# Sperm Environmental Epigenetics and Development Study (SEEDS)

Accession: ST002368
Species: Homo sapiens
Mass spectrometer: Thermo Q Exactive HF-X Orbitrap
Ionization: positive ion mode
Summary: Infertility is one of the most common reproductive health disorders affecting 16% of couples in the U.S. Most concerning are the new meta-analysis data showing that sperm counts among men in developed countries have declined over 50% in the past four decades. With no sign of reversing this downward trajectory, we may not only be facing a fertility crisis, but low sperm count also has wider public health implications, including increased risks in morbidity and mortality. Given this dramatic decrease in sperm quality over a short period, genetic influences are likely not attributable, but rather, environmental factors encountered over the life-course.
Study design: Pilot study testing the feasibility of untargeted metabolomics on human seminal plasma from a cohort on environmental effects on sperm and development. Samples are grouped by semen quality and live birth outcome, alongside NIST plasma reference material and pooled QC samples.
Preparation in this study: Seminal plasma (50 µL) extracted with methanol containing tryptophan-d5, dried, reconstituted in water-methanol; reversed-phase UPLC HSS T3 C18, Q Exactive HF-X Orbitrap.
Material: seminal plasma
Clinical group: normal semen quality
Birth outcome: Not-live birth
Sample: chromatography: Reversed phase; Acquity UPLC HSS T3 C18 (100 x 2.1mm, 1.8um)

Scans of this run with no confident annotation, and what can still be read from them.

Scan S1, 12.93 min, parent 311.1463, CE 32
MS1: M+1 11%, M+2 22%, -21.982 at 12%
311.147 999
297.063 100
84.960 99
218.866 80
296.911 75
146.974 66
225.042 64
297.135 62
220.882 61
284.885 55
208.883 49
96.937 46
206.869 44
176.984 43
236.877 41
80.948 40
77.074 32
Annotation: Ion formula probably C14H24NaO6+. This scan alone may not settle the call.

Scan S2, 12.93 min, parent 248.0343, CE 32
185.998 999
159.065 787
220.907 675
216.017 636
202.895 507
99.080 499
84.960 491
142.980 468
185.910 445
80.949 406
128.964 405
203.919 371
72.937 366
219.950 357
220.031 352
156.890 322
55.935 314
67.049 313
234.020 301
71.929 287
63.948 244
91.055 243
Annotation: Reads as inorganic or metal-containing ion. Confidence 0.80.

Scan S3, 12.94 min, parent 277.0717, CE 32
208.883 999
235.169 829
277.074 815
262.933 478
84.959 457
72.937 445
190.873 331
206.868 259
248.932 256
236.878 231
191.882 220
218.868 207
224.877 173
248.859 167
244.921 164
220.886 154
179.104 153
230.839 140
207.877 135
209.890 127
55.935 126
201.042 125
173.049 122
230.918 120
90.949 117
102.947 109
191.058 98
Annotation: Reads as inorganic or metal-containing ion. Confidence 0.80. The spectrum may be mixed.

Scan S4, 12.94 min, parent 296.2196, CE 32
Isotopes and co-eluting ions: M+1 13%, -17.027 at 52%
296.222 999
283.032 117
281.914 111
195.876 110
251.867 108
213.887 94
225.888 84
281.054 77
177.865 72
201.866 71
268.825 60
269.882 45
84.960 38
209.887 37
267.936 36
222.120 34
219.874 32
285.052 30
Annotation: Reads as inorganic or metal-containing ion. Confidence 0.80.

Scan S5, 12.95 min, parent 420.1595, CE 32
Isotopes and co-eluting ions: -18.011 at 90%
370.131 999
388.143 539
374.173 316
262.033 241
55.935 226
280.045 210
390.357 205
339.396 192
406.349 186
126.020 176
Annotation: Probably not a sample metabolite as such: iron adduct ion, FeC18H35NO4Cl+. Confidence 0.61.

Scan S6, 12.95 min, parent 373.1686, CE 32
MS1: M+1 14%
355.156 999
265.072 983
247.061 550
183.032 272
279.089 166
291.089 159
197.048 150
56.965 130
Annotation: Probably not a sample metabolite as such: calcium adduct ion, CaC17H32NO3Cl+. Confidence 0.68.

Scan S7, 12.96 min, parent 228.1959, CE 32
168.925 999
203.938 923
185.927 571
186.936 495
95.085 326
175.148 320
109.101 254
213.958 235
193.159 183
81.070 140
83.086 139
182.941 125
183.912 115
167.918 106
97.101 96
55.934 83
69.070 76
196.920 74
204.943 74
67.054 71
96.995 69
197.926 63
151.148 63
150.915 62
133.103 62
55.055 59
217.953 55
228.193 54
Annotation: Ion formula probably C13H26NO2+. Much of the strong signal is not assigned to this ion. The spectrum may be mixed.

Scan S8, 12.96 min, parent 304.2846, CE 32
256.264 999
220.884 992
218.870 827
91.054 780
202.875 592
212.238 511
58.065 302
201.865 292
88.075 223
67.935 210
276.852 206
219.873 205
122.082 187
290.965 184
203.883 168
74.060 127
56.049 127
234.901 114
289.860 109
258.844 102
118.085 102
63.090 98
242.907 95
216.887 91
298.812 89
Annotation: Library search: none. No confident formula. Small ions: 91.054 C7H7+, 88.075 C4H10NO+, 74.060 C3H8NO+, 58.065 C3H8N+, 56.049 C3H6N+. Often a marker: 91.054 (benzyl or tropylium); isomers are possible. The spectrum may be mixed.

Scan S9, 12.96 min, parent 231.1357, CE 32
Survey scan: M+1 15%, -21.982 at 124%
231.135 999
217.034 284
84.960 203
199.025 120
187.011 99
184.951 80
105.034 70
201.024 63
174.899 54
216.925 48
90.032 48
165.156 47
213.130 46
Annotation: Ion formula probably C13H20NaO2+. Another ion of the same compound would help confirm this.

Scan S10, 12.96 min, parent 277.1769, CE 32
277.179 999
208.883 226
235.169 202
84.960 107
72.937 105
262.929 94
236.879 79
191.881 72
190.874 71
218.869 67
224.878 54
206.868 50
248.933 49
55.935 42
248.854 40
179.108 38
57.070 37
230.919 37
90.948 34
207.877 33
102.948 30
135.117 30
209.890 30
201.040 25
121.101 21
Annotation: Reads as inorganic or metal-containing ion. Confidence 0.80. The spectrum may be mixed.

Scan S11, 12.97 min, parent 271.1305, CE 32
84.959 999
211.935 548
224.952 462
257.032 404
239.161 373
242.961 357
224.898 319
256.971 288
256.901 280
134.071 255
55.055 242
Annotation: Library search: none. No confident formula. Small ions: 134.071 C7H8N3+, 55.055 C4H7+. The spectrum may be mixed.

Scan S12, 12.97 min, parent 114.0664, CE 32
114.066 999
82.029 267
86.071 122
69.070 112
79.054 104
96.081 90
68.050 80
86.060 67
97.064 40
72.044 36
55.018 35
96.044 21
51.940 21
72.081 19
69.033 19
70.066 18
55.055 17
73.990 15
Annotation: Ion formula C4H8N3O+; adduct and structure open. The spectrum may be mixed.

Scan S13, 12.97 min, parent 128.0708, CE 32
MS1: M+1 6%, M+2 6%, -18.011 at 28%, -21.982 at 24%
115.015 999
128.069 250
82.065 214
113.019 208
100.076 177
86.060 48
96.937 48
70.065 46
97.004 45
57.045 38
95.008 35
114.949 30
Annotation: Ion formula C6H10NO2+; adduct and structure open. This scan alone may not settle the call. Much of the strong signal is not assigned to this ion.

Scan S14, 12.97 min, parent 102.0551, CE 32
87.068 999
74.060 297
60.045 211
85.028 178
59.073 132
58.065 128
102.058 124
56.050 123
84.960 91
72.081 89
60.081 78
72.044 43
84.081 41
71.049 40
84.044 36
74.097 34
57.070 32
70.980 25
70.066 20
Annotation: Likely formula C4H7NO2 ([M+H]+, ion C4H8NO2+). The spectrum may be mixed.

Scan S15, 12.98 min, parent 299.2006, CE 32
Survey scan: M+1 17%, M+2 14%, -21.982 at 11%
299.202 999 C20H27O2+ (precursor)
215.144 178 C15H19O+
281.191 157 C20H25O+
185.097 107
203.143 77 C14H19O+
105.069 71
159.081 63 C11H11O+
161.134 57
133.065 56 C9H9O+
155.086 50 C12H11+
263.180 49 C20H23+
183.117 47 C14H15+
201.129 46
147.081 45 C10H11O+
173.097 43 C12H13O+
167.087 42
207.118 42
91.054 37 C7H7+
129.070 36 C10H9+
187.114 35
173.132 35 C13H17+
239.180 35 C18H23+
145.066 35 C10H9O+
169.102 34 C13H13+
197.097 32 C14H13O+
131.085 32 C10H11+
143.086 31 C11H11+
81.070 31 C6H9+
Annotation: Tentatively 15-deoxy-PGJ2, CCCCCC=CC=C1C(=O)C=CC1CC=CCCCC(=O)O or a related isomer (C20H28O3, [M+H-H2O]+). Confidence 0.69.
Ranked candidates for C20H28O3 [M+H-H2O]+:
  48% 15-deoxy-PGJ2, CCCCCC=CC=C1C(=O)C=CC1CC=CCCCC(=O)O
  16% 15-deoxy-Delta(12,14)-prostaglandin A2, CCCCCC=CC=C1C=CC(=O)C1CC=CCCCC(=O)O
  36% other

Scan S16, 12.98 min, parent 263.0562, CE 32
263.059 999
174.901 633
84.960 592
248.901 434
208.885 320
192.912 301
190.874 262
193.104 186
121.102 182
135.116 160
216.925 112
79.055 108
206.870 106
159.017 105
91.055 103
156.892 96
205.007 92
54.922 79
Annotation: Reads as inorganic or metal-containing ion. Confidence 0.80. The spectrum may be mixed.

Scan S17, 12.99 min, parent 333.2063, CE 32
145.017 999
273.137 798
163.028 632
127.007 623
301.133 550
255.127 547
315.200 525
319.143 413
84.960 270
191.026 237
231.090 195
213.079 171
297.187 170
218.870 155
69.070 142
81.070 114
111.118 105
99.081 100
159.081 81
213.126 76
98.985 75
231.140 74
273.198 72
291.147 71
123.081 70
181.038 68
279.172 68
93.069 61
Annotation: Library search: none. No confident formula. Small ions: 123.081 C8H11O+, 99.081 C6H11O+, 93.069 C7H9+, 81.070 C6H9+, 69.070 C5H9+. The spectrum may be mixed.

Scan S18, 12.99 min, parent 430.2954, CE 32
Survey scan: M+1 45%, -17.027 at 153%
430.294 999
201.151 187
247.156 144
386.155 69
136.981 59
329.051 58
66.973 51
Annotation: Ion formula C26H40NO4+; adduct and structure open. This scan alone may not settle the call.

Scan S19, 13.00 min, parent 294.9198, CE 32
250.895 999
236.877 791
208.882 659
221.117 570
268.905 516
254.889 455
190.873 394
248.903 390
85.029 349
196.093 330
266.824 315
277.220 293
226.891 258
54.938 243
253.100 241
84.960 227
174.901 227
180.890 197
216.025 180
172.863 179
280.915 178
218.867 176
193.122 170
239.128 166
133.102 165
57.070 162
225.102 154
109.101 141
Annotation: Reads as inorganic or metal-containing ion. This scan alone may not settle the call. Confidence 0.78. The spectrum may be mixed.
